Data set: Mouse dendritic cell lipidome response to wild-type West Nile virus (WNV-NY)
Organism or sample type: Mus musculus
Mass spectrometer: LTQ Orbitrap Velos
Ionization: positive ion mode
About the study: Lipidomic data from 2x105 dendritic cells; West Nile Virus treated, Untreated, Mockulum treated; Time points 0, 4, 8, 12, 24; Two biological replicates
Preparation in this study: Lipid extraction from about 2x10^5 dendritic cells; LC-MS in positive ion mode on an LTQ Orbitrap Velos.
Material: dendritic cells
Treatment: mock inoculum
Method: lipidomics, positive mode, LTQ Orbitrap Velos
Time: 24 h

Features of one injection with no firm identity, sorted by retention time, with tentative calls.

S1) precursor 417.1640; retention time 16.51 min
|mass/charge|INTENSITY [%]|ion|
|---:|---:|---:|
|117.0113|25.0||
|147.0222|16.6|C5H8O3P+|
|147.1186|10.3|C11H15+|
|159.0224|2.6|C6H8O3P+|
|165.0331|20.7||
|189.1655|1.6|C14H21+|
|210.9943|5.4|C5H9O5P2+|
|215.0854|2.6|C10H16O3P+|
|229.0052|14.7|C5H11O6P2+ (C14H20 lost)|
|305.0375|7.3|C11H15O6P2+ (C8H16 lost)|
|331.0896|1.8|C14H21O5P2+ (C5H10O lost)|
|361.1006|16.9|C15H23O6P2+ (C4H8 lost)|
|387.1543|1.7|C18H29O5P2+ (CH2O lost)|
|417.1636|100.0|C19H31O6P2+ precursor|
ID: [M+H]+ of C19H30O6P2; a weak lead is CC(C)(C)c1ccc(OP2OCC3(COP(O)OC3)CO2)c(C(C)(C)C)c1 or something close to it. (p = 0.52).
Candidates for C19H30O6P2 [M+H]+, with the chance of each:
CC(C)(C)c1ccc(OP2OCC3(COP(O)OC3)CO2)c(C(C)(C)C)c1, p=0.35
CC(C)(C)c1cccc(C(C)(C)C)c1OP1OCC2(COP(O)OC2)CO1 (in silico), p=0.03
not listed, p=0.62

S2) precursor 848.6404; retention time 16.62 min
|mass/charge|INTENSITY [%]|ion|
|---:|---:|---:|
|175.0983|3.6||
|233.1143|14.9||
|291.1682|12.0||
|349.1987|12.9|C27H25+|
|407.3580|10.4|C26H47O3+|
|465.3275|8.8|C27H45O6+|
|483.4671|2.8||
|523.4952|5.8||
|549.6039|3.0||
|577.5857|2.9||
|581.4386|4.5||
|773.6028|6.1||
|830.4274|6.5||
|831.6143|100.0|C42H87O15+ (NH3 lost)|
ID: Likely CC(O)COC(C)COC(C)COC(C)COC(C)COC(C)COC(C)COC(C)COC(C)COC(C)COC(C)COC(C)COC(C)COC(C)CO (C42H86O15, [M+NH4]+). Class: Organooxygen compounds. A better scan would help confirm this. (p = 0.73).
Candidates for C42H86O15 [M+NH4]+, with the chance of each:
CC(O)COC(C)COC(C)COC(C)COC(C)COC(C)COC(C)COC(C)COC(C)COC(C)COC(C)COC(C)COC(C)COC(C)CO, p=0.73
not listed, p=0.27

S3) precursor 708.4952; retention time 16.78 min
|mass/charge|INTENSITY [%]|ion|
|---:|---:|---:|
|121.0661|14.2|C8H9O+|
|131.0719|9.9|C6H11O3+|
|133.0874|100.0|C6H13O3+|
|147.0819|12.8|C10H11O+|
|165.0928|23.5|C10H13O2+|
|177.1141|24.9|C8H17O4+|
|209.1196|8.1|C12H17O3+|
|233.1925|47.9|C16H25O+|
|277.2195|75.2|C18H29O2+|
|321.2452|8.1|C20H33O3+|
|495.2727|11.5||
|551.3335|22.8||
|607.3955|20.0||
|667.2429|9.1||
ID: Likely formula C36H66O12 ([M+NH4]+, ion C36H70NO12+). (p = 0.88).
Candidates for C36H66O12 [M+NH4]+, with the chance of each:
Octoxynol-11, CC(C)(C)CC(C)(C)c1ccc(OCCOCCOCCOCCOCCOCCOCCOCCOCCOCCOCCO)cc1, p=0.44
CCCCCCCCc1ccc(OCCOCCOCCOCCOCCOCCOCCOCCOCCOCCOCCO)cc1, p=0.20
not listed, p=0.36

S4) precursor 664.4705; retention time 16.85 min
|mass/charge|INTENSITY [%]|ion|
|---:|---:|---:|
|121.0661|19.2|C8H9O+|
|131.0715|8.2|C6H11O3+|
|133.0873|100.0|C6H13O3+|
|147.0819|15.2|C10H11O+|
|165.0927|25.3|C10H13O2+|
|177.1139|27.4|C8H17O4+|
|209.1194|10.9|C12H17O3+|
|233.1923|45.0|C16H25O+|
|259.2082|7.9|C18H27O+|
|277.2192|80.2|C18H29O2+|
|495.2721|8.4||
|496.2743|18.3||
|552.3375|18.8||
|608.4017|7.2||
ID: [M+NH4]+ of C34H62O11; a weak lead is Oxtoxynol-10, CC(C)(C)CC(C)(C)c1ccc(OCCOCCOCCOCCOCCOCCOCCOCCOCCOCCO)cc1 or something close to it. (p = 0.51).
Candidates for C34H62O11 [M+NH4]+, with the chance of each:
Oxtoxynol-10, CC(C)(C)CC(C)(C)c1ccc(OCCOCCOCCOCCOCCOCCOCCOCCOCCOCCO)cc1, p=0.29
CCCCCCCCc1ccc(OCCOCCOCCOCCOCCOCCOCCOCCOCCOCCO)cc1, p=0.09
CCCCCC(C)(C)c1ccc(OCCOCCOCCOCCOCCOCCOCCOCCOCCOCCO)cc1, p=0.03
not listed, p=0.59

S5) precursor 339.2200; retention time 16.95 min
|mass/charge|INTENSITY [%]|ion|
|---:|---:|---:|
|149.0977|7.8|C10H13O+ (C9H18O4 lost)|
|163.1136|6.0|C11H15O+ (C8H16O4 lost)|
|181.1242|12.9|C11H17O2+ (C8H14O3 lost)|
|191.1086|7.3|C12H15O2+ (C7H16O3 lost)|
|195.0674|3.6||
|195.1401|3.7||
|209.1195|6.5|C12H17O3+ (C7H14O2 lost)|
|219.1039|9.1||
|223.1354|31.6|C13H19O3+ (C6H12O2 lost)|
|251.1307|96.1|C14H19O4+ (C5H12O lost)|
|279.1988|33.2|C17H27O3+ (C2H4O2 lost)|
|283.1571|60.5|C15H23O5+ (C4H8 lost)|
|307.1938|17.0|C18H27O4+ (CH4O lost)|
|339.2201|100.0|C19H31O5+ precursor|
ID: Likely formula C19H30O5 ([M+H]+, ion C19H31O5+). (p = 0.84)

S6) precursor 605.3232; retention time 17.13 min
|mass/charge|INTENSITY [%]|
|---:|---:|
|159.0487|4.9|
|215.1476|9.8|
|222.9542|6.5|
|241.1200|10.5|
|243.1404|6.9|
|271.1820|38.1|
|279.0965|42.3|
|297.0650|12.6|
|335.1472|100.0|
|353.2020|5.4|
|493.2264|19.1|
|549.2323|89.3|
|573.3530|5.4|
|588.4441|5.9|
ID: Ion formula C33H51O6P2+; adduct and structure open. A better scan would help confirm this.

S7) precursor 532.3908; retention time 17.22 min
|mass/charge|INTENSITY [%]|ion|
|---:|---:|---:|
|121.0663|27.0|C8H9O+|
|133.0875|100.0||
|147.0822|9.8|C10H11O+|
|165.0930|45.0|C10H13O2+|
|177.1143|29.3||
|209.1198|21.0|C12H17O3+|
|221.1407|4.8||
|233.1928|34.5|C16H25O+ from *CCOc1ccc(C(C)(C)CC(C)(C)C)cc1|
|277.2197|73.4|C18H29O2+ from *CCOCCOc1ccc(C(C)(C)CC(C)(C)C)cc1|
|315.1841|5.0|C16H27O6+|
|321.2464|12.8||
|359.2109|4.9|C18H31O7+ (C10H23NO lost)|
|403.2376|32.5|C20H35O8+ from *c1ccc(OCCOCCOCCOCCOCCOCCOCCO)cc1|
|515.3636|13.7|C28H51O8+ (NH3 lost)|
ID: Likely CC(C)(C)CC(C)(C)c1ccc(OCCOCCOCCOCCOCCOCCOCCO)cc1 (C28H50O8, [M+NH4]+). Class: Benzene and substituted derivatives. (p = 0.74).
Candidates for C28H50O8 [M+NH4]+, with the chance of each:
CC(C)(C)CC(C)(C)c1ccc(OCCOCCOCCOCCOCCOCCOCCO)cc1, p=0.74
not listed, p=0.26

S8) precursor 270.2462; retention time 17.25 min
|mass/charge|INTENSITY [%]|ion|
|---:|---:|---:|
|95.0865|5.8|C7H11+ (C9H21NO2 lost)|
|97.1023|4.3|C7H13+ (C9H19NO2 lost)|
|109.1023|5.0|C8H13+ (C8H19NO2 lost)|
|121.1027|3.1||
|123.1182|4.3|C9H15+ (C7H17NO2 lost)|
|133.1024|3.5||
|151.1135|4.0||
|158.1560|4.4|C9H20NO+ (C7H12O lost)|
|165.1289|3.0||
|217.1973|13.2|C16H25+ (2 H2O + NH3 lost)|
|225.2236|100.0|C15H29O+ (CH3NO lost)|
|235.2077|8.9|C16H27O+ (H2O + NH3 lost)|
|253.2190|40.5|C16H29O2+ (NH3 lost)|
|270.2444|8.9|C16H32NO2+ precursor|
ID: Tentative composition C16H32NO2+. A better scan would help confirm this. (p = 0.83)

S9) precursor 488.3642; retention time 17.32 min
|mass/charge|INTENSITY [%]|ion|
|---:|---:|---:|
|121.0661|39.0|C8H9O+|
|133.0873|100.0||
|147.0821|12.2|C10H11O+|
|165.0928|68.5|C10H13O2+|
|177.1140|30.8||
|191.1088|3.7||
|209.1195|28.4|C12H17O3+|
|233.1924|33.6|C16H25O+|
|271.1570|10.7|C14H23O5+|
|277.2193|72.2||
|315.1834|9.6|C16H27O6+ (C10H23NO lost)|
|321.2460|9.4||
|359.2105|74.3|C18H31O7+ (C8H19N lost)|
|471.3369|17.8|C26H47O7+ (NH3 lost)|
ID: [M+NH4]+ of C26H46O7; a weak lead is CC(C)(C)CC(C)(C)c1ccc(OCCOCCOCCOCCOCCOCCO)cc1 or something close to it. (p = 0.53).
Candidates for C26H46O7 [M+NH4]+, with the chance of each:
CC(C)(C)CC(C)(C)c1ccc(OCCOCCOCCOCCOCCOCCO)cc1, p=0.42
not listed, p=0.58

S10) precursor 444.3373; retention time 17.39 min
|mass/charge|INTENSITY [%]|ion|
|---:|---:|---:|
|121.0660|32.9|C8H9O+|
|133.0873|56.0||
|147.0821|5.7|C10H11O+|
|165.0928|47.4|C10H13O2+|
|177.1139|11.5||
|209.1194|20.4|C12H17O3+|
|227.1301|7.1|C12H19O4+|
|233.1924|16.1|C16H25O+|
|271.1575|4.9|C14H23O5+ (C10H23NO lost)|
|277.2191|26.9||
|315.1836|100.0|C16H27O6+ (C8H19N lost)|
|321.2447|2.5||
|398.3180|6.3||
|427.3100|10.4|C24H43O6+ (NH3 lost)|
ID: [M+NH4]+ of C24H42O6; a weak lead is CC(C)(C)CC(C)(C)c1ccc(OCCOCCOCCOCCOCCO)cc1 or something close to it. (p = 0.53).
Candidates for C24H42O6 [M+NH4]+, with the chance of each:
CC(C)(C)CC(C)(C)c1ccc(OCCOCCOCCOCCOCCO)cc1, p=0.41
CCCCCC(C)(C)c1ccc(OCCOCCOCCOCCOCCO)cc1, p=0.04
not listed, p=0.55

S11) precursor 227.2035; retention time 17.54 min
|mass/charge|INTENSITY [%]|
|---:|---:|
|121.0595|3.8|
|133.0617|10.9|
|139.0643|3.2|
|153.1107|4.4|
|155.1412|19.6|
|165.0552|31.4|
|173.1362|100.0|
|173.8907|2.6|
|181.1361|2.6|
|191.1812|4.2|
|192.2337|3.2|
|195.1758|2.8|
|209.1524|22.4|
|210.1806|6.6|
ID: Ion formula C14H27O2+; adduct and structure open. A better scan would help confirm this. Some main peaks are unassigned, so the spectrum may be mixed.

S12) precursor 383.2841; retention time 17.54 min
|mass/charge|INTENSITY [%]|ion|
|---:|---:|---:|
|121.0298|25.1|C7H5O2+|
|121.0660|100.0|C8H9O+|
|133.0873|50.5||
|147.0820|11.4|C10H11O+|
|165.0927|91.2|C10H13O2+|
|177.1138|10.5||
|183.1034|7.9|C10H15O3+|
|197.0615|5.7||
|209.1194|26.4|C12H17O3+ (C10H22O2 lost)|
|233.1925|13.9|C16H25O+ (C6H14O4 lost)|
|271.1569|91.5|C14H23O5+ (C8H16 lost)|
|277.2193|16.0|C18H29O2+ (C4H10O3 lost)|
|289.0889|8.3||
|327.0813|12.7||
ID: [M+H]+ of C22H38O5; a weak lead is Triton X-45(n=4), CC(C)(C)CC(C)(C)c1ccc(OCCOCCOCCOCCO)cc1 or something close to it. Class: Benzene and substituted derivatives. (p = 0.52).
Candidates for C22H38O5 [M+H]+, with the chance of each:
Triton X-45(n=4), CC(C)(C)CC(C)(C)c1ccc(OCCOCCOCCOCCO)cc1, p=0.43
not listed, p=0.57

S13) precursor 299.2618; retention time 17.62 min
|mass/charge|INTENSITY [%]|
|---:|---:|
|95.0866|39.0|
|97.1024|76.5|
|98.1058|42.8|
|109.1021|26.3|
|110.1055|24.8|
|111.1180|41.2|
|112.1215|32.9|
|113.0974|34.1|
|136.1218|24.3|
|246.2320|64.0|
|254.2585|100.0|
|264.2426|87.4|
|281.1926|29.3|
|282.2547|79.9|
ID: By mass alone: 97.1024 C7H13+, 95.0866 C7H11+.

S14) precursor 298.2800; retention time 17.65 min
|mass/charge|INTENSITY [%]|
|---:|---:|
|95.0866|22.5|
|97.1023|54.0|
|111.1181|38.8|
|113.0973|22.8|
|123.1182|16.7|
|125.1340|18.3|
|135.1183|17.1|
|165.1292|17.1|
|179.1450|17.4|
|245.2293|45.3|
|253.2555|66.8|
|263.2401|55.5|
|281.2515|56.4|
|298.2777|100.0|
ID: By mass alone: 97.1023 C7H13+, 95.0866 C7H11+.

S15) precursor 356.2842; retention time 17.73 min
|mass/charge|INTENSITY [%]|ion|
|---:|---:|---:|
|121.0661|37.2|C8H9O+|
|123.0789|3.4||
|126.0558|3.8||
|133.0870|14.7||
|165.0928|42.7|C10H13O2+ (C10H25NO2 lost)|
|227.1302|100.0|C12H19O4+ (C8H19N lost)|
|286.0129|13.2||
|293.0782|3.4||
|320.2597|10.2||
|327.9725|3.9||
ID: [M+NH4]+ of C20H34O4; a weak lead is CC(C)(C)CC(C)(C)c1ccc(OCCOCCOCCO)cc1 or something close to it. (p = 0.52).
Candidates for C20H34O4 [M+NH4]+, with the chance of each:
CC(C)(C)CC(C)(C)c1ccc(OCCOCCOCCO)cc1, p=0.37
CCCCCC(C)(C)c1ccc(OCCOCCOCCO)cc1, p=0.06
not listed, p=0.57

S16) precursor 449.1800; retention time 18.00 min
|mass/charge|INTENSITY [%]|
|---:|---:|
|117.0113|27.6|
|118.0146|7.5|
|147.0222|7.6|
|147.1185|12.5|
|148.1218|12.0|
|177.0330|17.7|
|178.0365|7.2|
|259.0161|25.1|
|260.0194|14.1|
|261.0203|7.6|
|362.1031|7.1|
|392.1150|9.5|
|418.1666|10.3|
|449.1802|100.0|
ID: By mass alone: 147.1185 C11H15+.

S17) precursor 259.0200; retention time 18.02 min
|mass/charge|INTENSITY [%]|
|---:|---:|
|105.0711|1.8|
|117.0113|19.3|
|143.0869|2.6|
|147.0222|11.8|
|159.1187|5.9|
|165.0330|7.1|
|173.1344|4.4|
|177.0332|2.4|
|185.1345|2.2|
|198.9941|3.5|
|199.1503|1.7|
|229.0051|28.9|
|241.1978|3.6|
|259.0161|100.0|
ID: Unknown.

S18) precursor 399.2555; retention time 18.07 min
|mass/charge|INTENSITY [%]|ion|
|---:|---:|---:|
|95.0860|1.6||
|98.9854|15.9|H4O4P+|
|101.0972|24.2|C6H13O+|
|109.1030|1.5||
|111.0455|2.0||
|125.0012|9.4|C2H6O4P+|
|128.1083|16.1||
|129.1117|7.6||
|143.0119|26.9|C2H8O5P+|
|199.0751|100.0|C6H16O5P+|
|213.0569|5.5||
|243.1023|4.4|C8H20O6P+ (C10H20O lost)|
|299.1652|15.3|C12H28O6P+ (C6H12O lost)|
|381.2461|1.7||
ID: [M+H]+ of C18H39O7P; probably Tri(butoxyethyl)phosphate, CCCCOCCOP(=O)(OCCOCCCC)OCCOCCCC or a near isomer. (p = 0.88).
Candidates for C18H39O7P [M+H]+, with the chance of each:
Tri(butoxyethyl)phosphate, CCCCOCCOP(=O)(OCCOCCCC)OCCOCCCC, p=0.45
not listed, p=0.55

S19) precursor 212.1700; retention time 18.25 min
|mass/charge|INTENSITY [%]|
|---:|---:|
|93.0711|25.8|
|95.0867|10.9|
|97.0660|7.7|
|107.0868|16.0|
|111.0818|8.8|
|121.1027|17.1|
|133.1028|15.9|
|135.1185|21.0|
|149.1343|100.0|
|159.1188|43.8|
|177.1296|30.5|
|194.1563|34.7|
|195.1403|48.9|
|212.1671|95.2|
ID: Unknown.

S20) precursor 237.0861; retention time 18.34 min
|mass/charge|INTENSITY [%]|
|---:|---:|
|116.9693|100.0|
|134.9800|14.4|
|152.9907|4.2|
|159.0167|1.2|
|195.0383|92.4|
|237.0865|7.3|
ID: Likely calcium adduct ion: CaC8H21O3S+. (p = 0.93)

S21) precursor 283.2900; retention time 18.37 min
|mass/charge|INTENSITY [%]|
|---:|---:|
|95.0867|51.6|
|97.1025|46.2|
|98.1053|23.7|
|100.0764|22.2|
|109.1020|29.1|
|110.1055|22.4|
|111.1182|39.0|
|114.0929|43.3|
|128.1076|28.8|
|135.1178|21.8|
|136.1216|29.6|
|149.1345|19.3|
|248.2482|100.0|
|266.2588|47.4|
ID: Unassigned.

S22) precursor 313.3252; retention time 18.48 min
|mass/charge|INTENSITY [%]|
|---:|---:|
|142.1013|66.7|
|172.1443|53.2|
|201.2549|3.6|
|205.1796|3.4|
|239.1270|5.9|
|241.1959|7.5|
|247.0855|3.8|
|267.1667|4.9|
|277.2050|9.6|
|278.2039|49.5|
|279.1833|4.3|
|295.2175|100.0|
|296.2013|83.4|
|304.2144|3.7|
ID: Ion formula C19H41N2O+; adduct and structure open. A better scan would help confirm this. Some main peaks are unassigned, so the spectrum may be mixed.

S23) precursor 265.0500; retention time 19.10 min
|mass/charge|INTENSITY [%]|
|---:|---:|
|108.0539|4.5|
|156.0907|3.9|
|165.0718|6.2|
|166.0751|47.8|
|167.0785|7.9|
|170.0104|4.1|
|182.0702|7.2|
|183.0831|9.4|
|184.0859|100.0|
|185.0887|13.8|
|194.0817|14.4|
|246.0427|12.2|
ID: Candidate ion formulas, none certain: C8H13N2O6S+ (score 0.10, explains 63%).

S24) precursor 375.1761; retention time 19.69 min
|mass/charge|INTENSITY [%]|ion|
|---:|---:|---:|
|263.0499|91.3|C13H12O4P+ (C8H16 lost)|
|319.1129|100.0|C17H20O4P+ (C4H8 lost)|
|375.1764|30.0|C21H28O4P+ precursor|
ID: Tentative composition C21H28O4P+. (p = 0.58)

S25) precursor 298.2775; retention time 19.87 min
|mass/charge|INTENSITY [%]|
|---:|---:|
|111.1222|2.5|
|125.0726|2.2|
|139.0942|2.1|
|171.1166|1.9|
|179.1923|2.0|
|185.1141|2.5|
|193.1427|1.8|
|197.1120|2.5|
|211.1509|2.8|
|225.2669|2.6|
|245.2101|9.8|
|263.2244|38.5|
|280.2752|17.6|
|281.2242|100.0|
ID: Ion formula C18H36NO2+; adduct and structure open. A better scan would help confirm this. Some main peaks are unassigned, so the spectrum may be mixed.

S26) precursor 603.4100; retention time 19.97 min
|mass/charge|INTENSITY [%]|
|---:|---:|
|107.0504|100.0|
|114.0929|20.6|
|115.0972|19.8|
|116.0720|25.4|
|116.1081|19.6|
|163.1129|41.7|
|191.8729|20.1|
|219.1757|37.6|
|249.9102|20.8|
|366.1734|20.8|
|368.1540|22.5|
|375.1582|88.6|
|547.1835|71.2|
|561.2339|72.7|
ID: By mass alone: 116.0720 C5H10NO2+, 114.0929 C6H12NO+, 107.0504 C7H7O+.

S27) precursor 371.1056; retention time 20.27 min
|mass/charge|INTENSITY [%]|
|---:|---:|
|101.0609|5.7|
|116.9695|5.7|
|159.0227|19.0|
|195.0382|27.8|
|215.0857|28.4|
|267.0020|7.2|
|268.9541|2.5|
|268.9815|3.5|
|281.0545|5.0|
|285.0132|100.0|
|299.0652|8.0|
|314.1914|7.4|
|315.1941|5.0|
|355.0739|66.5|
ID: Likely siloxane background ion. (p = 0.95)

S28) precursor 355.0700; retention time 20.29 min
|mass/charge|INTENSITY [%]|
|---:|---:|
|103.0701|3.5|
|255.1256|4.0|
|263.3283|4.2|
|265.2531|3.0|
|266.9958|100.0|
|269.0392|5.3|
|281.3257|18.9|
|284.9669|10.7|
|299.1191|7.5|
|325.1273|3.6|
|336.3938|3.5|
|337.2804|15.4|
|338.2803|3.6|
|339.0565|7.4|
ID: Candidate ion formulas, none certain: C15H15O10+ (score 0.14, explains 19%).

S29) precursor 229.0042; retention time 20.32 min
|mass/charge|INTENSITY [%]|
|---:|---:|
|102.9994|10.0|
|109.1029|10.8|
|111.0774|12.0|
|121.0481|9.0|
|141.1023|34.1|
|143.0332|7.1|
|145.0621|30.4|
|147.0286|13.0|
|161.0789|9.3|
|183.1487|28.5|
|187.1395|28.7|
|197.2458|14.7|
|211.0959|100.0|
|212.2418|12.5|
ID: Not annotated.
